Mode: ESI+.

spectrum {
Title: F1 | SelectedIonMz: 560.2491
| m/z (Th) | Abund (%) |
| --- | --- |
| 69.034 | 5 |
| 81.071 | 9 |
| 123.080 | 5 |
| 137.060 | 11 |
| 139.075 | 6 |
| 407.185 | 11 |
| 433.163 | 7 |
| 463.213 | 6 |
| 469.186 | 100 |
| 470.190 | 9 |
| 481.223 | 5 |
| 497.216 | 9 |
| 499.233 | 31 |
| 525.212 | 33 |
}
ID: Mass differences fit H2O + NH3 to 525.212, C3H9NO2 to 469.186. Tentative composition C29H38NO10+. Collision energy 27.5.

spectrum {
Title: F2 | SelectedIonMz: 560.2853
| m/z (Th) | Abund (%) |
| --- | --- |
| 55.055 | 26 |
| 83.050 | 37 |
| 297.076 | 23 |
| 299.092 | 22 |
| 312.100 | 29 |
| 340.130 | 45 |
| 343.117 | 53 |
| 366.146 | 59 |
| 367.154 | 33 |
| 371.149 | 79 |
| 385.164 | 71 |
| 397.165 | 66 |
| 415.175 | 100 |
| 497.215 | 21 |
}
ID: No confident formula. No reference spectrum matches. Collision energy 27.5.

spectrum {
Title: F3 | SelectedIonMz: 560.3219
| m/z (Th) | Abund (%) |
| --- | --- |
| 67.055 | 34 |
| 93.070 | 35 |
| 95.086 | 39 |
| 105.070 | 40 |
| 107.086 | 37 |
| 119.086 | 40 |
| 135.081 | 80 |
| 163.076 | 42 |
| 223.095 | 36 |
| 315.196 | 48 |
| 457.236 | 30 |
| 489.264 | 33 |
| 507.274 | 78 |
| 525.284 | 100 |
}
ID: Tentative composition C31H46NO8+. Collision energy 27.5.

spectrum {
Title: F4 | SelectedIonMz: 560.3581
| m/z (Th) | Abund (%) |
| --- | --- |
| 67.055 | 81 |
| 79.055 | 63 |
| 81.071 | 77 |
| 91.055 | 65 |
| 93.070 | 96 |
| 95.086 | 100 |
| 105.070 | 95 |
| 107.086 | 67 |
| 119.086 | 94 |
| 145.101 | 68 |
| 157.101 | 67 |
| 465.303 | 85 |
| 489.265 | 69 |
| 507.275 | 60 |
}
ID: Fragment formulas: 119.086 C9H11+, 105.070 C8H9+, 95.086 C7H11+, 93.070 C7H9+, 81.071 C6H9+, 67.055 C5H7+. Ion C32H50NO7+, likely [M+NH4]+ of C32H46O7; structure open. Collision energy 27.5.

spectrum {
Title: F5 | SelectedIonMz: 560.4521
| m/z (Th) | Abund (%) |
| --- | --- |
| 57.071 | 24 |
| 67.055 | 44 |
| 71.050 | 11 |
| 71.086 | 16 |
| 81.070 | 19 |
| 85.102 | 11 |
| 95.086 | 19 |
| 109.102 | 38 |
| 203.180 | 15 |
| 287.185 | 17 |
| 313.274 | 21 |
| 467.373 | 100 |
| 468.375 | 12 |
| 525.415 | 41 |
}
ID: Mass differences fit H2O + NH3 to 525.415. Tentative composition C31H62NO7+. Collision energy 27.5.

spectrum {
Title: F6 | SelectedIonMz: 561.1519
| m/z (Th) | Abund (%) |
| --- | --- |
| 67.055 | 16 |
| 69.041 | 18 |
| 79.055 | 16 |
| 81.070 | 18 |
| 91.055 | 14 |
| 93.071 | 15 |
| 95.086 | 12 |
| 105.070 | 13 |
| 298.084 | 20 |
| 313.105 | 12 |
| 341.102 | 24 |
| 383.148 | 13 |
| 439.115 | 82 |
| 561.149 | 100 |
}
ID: By mass alone: 105.070 C8H9+, 95.086 C7H11+, 81.070 C6H9+. No confident formula. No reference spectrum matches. Collision energy 27.5.

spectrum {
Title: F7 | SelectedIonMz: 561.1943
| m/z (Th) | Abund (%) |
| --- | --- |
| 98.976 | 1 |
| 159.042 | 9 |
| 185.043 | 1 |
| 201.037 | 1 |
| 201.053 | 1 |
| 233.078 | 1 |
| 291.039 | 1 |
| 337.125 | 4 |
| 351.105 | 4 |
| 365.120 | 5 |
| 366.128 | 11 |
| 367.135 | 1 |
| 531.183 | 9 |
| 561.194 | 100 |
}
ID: Main product ions: 365.120 C16H22NaO8+, 159.042 C8H8NaO2+. Ion C26H34NaO12+, likely [M+Na]+ of C26H34O12; structure open. Collision energy 27.5.
Candidates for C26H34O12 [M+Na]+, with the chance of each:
COc1cc(C(=O)C(CO)Oc2ccc(CCCOC3OC(CO)C(O)C(O)C3O)cc2OC)ccc1O (in silico): 14%
other: 86%

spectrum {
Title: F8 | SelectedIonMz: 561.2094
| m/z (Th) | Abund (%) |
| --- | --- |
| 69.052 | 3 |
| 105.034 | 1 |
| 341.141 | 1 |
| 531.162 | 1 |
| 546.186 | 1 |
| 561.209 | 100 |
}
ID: Tentative composition C30H34NaO9+. Collision energy 27.5.

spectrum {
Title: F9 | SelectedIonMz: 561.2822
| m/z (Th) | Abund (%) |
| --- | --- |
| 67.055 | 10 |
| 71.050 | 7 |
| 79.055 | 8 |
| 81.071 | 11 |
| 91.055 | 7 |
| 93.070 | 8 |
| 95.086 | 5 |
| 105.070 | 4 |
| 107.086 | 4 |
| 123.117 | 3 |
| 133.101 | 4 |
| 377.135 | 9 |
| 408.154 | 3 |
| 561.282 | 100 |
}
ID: By mass alone: 95.086 C7H11+, 93.070 C7H9+, 91.055 C7H7+. No confident formula. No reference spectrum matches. Collision energy 27.5.

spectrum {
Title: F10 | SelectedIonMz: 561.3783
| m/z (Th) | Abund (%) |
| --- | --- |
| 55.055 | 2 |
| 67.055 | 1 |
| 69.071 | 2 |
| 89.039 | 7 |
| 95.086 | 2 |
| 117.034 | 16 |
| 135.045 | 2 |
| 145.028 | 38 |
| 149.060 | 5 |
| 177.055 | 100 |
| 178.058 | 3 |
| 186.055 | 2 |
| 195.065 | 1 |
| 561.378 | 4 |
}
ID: [M+H]+ of C33H52O7, probably COc1cc(C=CC(=O)OCC2COC(=O)CCCCCCCCCCCCCCCCCCCO2)ccc1O. Collision energy 27.5.
Candidates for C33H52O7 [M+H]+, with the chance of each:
COc1cc(C=CC(=O)OCC2COC(=O)CCCCCCCCCCCCCCCCCCCO2)ccc1O: 71%
other: 29%

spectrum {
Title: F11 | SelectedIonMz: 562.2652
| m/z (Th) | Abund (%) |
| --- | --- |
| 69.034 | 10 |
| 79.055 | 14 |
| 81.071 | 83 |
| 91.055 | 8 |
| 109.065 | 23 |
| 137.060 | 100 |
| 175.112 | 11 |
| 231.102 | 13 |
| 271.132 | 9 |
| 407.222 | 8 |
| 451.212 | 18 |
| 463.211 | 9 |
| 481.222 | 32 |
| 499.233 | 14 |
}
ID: Fragment formulas: 137.060 C8H9O2+, 81.071 C6H9+. Ion C29H40NO10+, likely [M+NH4]+ of C29H36O10; structure open. Collision energy 27.5.
Candidates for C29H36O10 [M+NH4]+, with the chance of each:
CC1=CC(=O)OCC23CCC4(C)OC4C2OC2CC(OC(=O)C=CC=CC4OC(OC4C)C1O)C3(C)C21CO1: 20%
other: 80%

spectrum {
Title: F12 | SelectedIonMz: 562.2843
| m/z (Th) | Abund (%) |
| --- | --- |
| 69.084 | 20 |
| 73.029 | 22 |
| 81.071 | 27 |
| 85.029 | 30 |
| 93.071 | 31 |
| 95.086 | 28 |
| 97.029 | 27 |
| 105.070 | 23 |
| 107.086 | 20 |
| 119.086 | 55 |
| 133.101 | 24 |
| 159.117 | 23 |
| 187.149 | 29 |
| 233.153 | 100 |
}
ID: By mass alone: 119.086 C9H11+, 95.086 C7H11+, 93.071 C7H9+. Candidate ion formulas, none certain: C26H44NO12+ (69% of fragment height). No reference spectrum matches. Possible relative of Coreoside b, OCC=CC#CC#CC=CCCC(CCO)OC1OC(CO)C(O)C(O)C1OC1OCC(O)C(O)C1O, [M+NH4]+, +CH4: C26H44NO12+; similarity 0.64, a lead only. Collision energy 27.5.

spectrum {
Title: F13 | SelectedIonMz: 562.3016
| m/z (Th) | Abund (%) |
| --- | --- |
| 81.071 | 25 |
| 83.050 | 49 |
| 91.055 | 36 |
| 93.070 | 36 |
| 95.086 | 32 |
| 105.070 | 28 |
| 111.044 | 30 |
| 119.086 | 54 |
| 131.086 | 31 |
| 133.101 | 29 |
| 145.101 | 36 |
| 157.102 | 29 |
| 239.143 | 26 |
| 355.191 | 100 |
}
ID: By mass alone: 119.086 C9H11+, 91.055 C7H7+, 83.050 C5H7O+. Candidate ion formulas, none certain: C30H44NO9+ (91% of fragment height). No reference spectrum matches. Collision energy 27.5.

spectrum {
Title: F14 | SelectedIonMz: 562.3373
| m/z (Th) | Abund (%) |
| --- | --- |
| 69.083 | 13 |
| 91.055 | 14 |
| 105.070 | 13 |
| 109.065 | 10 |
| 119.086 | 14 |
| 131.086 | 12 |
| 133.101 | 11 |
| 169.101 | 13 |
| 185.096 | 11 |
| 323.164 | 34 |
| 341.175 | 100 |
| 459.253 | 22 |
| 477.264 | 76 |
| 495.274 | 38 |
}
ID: Peaks explained: 495.274 C30H39O6+, 477.264 C30H37O5+, 459.253 C30H35O4+, 341.175 C21H25O4+. Tentative composition C31H48NO8+. Collision energy 27.5.

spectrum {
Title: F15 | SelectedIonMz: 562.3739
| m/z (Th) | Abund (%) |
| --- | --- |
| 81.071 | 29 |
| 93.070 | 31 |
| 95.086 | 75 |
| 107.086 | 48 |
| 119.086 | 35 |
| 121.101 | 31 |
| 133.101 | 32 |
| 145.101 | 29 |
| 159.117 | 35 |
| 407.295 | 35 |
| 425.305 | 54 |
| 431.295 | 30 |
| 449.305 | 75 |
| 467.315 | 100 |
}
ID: Assigned ions: 449.305 C30H41O3+, 425.305 C28H41O3+, 107.086 C8H11+, 95.086 C7H11+. Ion C32H52NO7+, likely [M+NH4]+ of C32H48O7; structure open. Collision energy 27.5.

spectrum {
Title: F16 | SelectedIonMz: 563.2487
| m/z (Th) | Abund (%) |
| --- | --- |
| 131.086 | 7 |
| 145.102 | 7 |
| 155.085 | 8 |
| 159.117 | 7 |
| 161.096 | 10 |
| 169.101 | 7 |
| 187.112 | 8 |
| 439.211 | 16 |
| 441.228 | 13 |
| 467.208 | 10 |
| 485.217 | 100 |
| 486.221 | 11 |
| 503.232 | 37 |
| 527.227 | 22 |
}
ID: Mass differences fit 2 H2O to 527.227. Ion C29H39O11+, likely [M+H]+ of C29H38O11; structure open. Collision energy 27.5.

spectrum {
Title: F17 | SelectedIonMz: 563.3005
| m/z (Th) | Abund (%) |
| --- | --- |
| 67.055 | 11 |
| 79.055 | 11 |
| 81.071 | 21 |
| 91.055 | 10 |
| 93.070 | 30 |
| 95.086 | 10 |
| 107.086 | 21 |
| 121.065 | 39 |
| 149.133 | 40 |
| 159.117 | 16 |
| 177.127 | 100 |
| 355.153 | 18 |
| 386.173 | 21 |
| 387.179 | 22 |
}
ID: Tentative composition C34H43O7+. Collision energy 27.5.

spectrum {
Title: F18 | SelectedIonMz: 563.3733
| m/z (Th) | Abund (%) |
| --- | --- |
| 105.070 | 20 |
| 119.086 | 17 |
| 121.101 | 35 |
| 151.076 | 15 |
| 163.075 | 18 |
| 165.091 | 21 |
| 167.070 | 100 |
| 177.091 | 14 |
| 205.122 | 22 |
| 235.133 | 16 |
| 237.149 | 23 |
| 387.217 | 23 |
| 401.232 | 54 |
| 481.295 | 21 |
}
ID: Tentative composition C36H51O5+. Collision energy 27.5.

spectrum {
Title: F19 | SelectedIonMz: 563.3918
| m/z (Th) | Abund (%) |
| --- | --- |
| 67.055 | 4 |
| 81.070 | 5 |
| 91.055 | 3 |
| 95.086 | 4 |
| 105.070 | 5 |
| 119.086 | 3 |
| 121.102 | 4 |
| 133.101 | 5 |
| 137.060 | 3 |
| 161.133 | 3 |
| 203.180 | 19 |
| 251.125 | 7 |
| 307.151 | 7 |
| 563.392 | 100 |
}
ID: By mass alone: 133.101 C10H13+, 105.070 C8H9+, 81.070 C6H9+. No confident formula. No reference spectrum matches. Collision energy 27.5.

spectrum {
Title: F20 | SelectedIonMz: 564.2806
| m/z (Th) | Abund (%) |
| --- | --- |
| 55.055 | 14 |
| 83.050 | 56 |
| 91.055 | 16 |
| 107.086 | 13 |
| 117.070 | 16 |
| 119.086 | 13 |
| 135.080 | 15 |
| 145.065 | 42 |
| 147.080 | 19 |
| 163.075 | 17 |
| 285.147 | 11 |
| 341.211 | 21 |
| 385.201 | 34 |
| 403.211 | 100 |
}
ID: Fragments: 403.211 C23H31O6+, 385.201 C23H29O5+, 145.065 C10H9O+, 83.050 C5H7O+. Tentative composition C29H42NO10+. Collision energy 27.5.

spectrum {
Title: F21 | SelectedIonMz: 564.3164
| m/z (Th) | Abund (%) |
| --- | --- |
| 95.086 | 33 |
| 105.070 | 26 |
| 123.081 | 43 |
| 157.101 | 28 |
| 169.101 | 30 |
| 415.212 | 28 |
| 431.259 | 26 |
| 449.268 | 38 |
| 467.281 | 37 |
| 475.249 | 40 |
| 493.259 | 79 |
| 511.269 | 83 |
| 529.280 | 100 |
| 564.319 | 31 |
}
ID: Mass differences fit H2O + NH3 to 529.280. Fragment formulas: 529.280 C30H41O8+, 511.269 C30H39O7+, 493.259 C30H37O6+, 123.081 C8H11O+. Tentative composition C30H46NO9+. Collision energy 27.5.

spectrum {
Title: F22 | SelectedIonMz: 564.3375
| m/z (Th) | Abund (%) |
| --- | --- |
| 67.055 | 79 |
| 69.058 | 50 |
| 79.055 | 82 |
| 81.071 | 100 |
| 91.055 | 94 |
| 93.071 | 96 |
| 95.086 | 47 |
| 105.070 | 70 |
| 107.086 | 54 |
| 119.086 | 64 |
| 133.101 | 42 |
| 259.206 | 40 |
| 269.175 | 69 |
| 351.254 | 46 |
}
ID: Assigned ions: 93.071 C7H9+, 91.055 C7H7+, 81.071 C6H9+, 79.055 C6H7+. Tentative composition C27H50NO11+. Collision energy 27.5.

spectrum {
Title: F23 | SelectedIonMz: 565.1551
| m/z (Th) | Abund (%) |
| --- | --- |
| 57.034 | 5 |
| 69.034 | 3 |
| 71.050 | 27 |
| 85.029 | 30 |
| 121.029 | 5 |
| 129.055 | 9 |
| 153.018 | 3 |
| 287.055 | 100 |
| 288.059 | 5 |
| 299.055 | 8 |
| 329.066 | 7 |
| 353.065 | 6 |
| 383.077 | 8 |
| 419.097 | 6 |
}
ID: Peaks explained: 287.055 C15H11O6+, 129.055 C6H9O3+, 85.029 C4H5O2+, 71.050 C4H7O+. [M+H]+ of C26H28O14; a weak lead is CC1OC(OC2C(Oc3c(-c4ccc(O)cc4)oc4cc(O)cc(O)c4c3=O)OCC(O)C2O)C(O)C(O)C1O or something close to it. Class: Flavonoids. Collision energy 27.5.
Candidates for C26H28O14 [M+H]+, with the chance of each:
CC1OC(OC2C(Oc3c(-c4ccc(O)cc4)oc4cc(O)cc(O)c4c3=O)OCC(O)C2O)C(O)C(O)C1O: 7%
Artabotryside B, CC1OC(OC2C(Oc3c(-c4ccc(O)cc4)oc4cc(O)cc(O)c4c3=O)OC(CO)C2O)C(O)C(O)C1O: 4%
other: 89%

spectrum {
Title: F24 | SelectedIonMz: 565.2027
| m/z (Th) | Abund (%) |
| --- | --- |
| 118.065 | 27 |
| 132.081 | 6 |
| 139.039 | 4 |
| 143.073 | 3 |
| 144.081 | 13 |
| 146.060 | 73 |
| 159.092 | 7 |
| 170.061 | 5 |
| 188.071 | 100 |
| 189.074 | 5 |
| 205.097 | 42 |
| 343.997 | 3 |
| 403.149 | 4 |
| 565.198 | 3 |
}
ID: By mass alone: 159.092 C10H11N2+, 144.081 C10H10N+, 118.065 C8H8N+. Candidate ion formulas, none certain: C26H33N2O12+ (85% of fragment height). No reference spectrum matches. Collision energy 27.5.

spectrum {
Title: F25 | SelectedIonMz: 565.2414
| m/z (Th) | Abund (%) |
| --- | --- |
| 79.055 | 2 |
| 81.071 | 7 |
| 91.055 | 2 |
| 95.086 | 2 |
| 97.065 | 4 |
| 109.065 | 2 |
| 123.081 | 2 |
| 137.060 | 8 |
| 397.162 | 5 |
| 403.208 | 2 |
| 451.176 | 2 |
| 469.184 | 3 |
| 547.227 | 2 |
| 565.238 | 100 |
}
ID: Tentative composition C30H38NaO9+. Collision energy 27.5.

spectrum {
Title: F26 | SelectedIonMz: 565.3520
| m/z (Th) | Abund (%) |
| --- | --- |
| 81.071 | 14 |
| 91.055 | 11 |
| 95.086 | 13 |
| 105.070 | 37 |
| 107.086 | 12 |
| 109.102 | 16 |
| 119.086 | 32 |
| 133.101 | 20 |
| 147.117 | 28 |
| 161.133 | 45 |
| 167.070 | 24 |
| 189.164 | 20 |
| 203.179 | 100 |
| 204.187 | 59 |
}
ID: Peaks explained: 203.179 C15H23+, 161.133 C12H17+. Tentative composition C35H49O6+. Collision energy 27.5.

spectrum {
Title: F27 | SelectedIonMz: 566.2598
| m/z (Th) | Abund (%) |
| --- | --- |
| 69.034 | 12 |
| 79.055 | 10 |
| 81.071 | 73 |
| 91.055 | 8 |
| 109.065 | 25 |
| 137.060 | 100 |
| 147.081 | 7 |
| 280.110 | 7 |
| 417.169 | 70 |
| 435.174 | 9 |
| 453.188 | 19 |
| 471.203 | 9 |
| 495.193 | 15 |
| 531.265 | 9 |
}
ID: Tentative composition C28H40NO11+. Collision energy 27.5.

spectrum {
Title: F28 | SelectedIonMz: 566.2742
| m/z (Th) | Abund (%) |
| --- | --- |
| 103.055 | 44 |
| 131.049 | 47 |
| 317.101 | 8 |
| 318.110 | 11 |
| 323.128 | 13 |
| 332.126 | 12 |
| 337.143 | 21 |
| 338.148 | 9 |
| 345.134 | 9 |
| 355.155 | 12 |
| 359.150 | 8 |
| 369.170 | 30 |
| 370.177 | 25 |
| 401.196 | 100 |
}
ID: Fragments: 401.196 C23H29O6+, 131.049 C9H7O+. Ion C32H40NO8+, likely [M+NH4]+ of C32H36O8; structure open. Collision energy 27.5.

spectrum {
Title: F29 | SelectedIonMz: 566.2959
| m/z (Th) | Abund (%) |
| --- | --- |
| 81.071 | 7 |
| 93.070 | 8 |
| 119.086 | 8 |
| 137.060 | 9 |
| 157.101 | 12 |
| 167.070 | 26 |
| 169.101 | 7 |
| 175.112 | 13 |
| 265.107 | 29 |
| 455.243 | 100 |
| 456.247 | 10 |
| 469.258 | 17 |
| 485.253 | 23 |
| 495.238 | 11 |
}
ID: Tentative composition C29H44NO10+. Collision energy 27.5.

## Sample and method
Source given for the study: Schisandra chinensis
Acquired on: Q Exactive
Study: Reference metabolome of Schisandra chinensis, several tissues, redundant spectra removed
